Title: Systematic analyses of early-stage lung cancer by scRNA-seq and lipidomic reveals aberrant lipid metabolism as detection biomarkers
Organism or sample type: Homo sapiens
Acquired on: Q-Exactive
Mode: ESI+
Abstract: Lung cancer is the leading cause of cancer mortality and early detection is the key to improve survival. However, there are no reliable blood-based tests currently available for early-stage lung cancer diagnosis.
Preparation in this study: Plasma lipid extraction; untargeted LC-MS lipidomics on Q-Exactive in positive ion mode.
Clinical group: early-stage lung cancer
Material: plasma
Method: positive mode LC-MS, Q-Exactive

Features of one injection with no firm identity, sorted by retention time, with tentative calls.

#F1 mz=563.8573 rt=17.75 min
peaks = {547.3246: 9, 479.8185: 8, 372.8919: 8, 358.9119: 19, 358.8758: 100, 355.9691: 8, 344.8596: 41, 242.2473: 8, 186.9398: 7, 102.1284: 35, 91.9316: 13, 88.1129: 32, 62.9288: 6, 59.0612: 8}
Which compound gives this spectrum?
Reads as inorganic or metal-containing ion. A better scan would help confirm this. Confidence 0.69.

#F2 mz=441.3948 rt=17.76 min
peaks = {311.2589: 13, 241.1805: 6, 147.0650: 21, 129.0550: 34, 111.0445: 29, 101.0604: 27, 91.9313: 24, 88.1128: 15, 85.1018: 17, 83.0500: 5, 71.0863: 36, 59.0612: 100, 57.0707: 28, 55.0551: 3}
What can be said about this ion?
Likely formula C27H52O4 ([M+H]+, ion C27H53O4+). Confidence 0.90.
Peak formulas, by exact mass: 57.0707: C4H9+; 71.0863: C5H11+; 83.0500: C5H7O+; 85.1018: C6H13+; 101.0604: C5H9O2+; 111.0445: C6H7O2+; 129.0550: C6H9O3+; 147.0650: C6H11O4+; 241.1805: C14H25O3+; 311.2589: C19H35O3+
Candidates for C27H52O4 [M+H]+, with the chance of each: CCCCCCCCCCCCCOC(=O)CCCCC(=O)OCCCCCCCC (in silico): 0.14; none of these: 0.86

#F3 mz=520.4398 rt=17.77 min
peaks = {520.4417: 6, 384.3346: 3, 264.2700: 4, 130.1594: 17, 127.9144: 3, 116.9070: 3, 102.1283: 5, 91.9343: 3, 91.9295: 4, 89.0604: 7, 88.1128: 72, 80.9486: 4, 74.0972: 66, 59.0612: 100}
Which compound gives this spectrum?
By mass alone: 130.1594 C8H20N+, 102.1283 C6H16N+, 89.0604 C4H9O2+, 88.1128 C5H14N+, 74.0972 C4H12N+, 59.0612 C2H7N2+.

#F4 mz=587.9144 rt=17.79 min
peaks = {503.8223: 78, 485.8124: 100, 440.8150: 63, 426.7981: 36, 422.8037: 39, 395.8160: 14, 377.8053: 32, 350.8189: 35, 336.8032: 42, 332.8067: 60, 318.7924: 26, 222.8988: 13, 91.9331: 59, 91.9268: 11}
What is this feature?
Reads as inorganic or metal-containing ion. Confidence 0.80.

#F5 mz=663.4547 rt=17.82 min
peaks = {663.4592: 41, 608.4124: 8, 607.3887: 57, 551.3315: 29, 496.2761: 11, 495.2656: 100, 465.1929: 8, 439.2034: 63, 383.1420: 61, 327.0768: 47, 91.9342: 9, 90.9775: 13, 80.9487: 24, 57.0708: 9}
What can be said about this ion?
Likely Tris(2,4-di-tert-butylphenyl)phosphate, CC(C)(C)c1ccc(OP(=O)(Oc2ccc(C(C)(C)C)cc2C(C)(C)C)Oc2ccc(C(C)(C)C)cc2C(C)(C)C)c(C(C)(C)C)c1 or a close isomer (C42H63O4P, [M+H]+). Likely class: Organic phosphoric acids and derivatives. Confidence 0.75.
Peak formulas, by exact mass: 57.0708: C4H9+; 383.1420: C22H24O4P+; 439.2034: C26H32O4P+; 495.2656: C30H40O4P+; 496.2761: C30H41O4P+•; 551.3315: C34H48O4P+; 663.4592: precursor
Candidates for C42H63O4P [M+H]+, with the chance of each: Tris(2,4-di-tert-butylphenyl)phosphate, CC(C)(C)c1ccc(OP(=O)(Oc2ccc(C(C)(C)C)cc2C(C)(C)C)Oc2ccc(C(C)(C)C)cc2C(C)(C)C)c(C(C)(C)C)c1: 0.43; none of these: 0.57

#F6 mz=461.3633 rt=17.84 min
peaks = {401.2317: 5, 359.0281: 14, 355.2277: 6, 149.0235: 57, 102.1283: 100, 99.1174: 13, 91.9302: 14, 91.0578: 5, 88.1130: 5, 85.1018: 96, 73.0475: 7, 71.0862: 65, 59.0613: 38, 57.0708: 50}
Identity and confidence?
Likely formula C29H48O4 ([M+H]+, ion C29H49O4+). Confidence 0.87.
Peak formulas, by exact mass: 57.0708: C4H9+; 71.0862: C5H11+; 85.1018: C6H13+; 99.1174: C7H15+; 149.0235: C8H5O3+

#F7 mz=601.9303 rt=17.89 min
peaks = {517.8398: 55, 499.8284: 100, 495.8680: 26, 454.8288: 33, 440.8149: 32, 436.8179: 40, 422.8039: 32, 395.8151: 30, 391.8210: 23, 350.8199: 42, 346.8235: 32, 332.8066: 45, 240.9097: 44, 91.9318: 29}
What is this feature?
Reads as inorganic or metal-containing ion. Confidence 0.80.

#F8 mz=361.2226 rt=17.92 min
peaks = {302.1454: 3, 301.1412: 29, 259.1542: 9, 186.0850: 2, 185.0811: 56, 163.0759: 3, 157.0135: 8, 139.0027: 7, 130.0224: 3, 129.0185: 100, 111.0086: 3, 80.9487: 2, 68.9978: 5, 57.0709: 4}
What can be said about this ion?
Likely Tributyl citrate, CCCCOC(=O)CC(O)(CC(=O)OCCCC)C(=O)OCCCC or a close isomer (C18H32O7, [M+H]+). Likely class: Carboxylic acids and derivatives. Confidence 0.89.
Peak formulas, by exact mass: 68.9978: C3HO2+; 129.0185: C5H5O4+; 157.0135: C6H5O5+; 185.0811: C9H13O4+; 259.1542: C13H23O5+
Candidates for C18H32O7 [M+H]+, with the chance of each: Tributyl citrate, CCCCOC(=O)CC(O)(CC(=O)OCCCC)C(=O)OCCCC: 0.40; tris(2-methylpropyl) 2-hydroxypropane-1,2,3-tricarboxylate, CC(C)COC(=O)CC(O)(CC(=O)OCC(C)C)C(=O)OCC(C)C: 0.05; none of these: 0.55
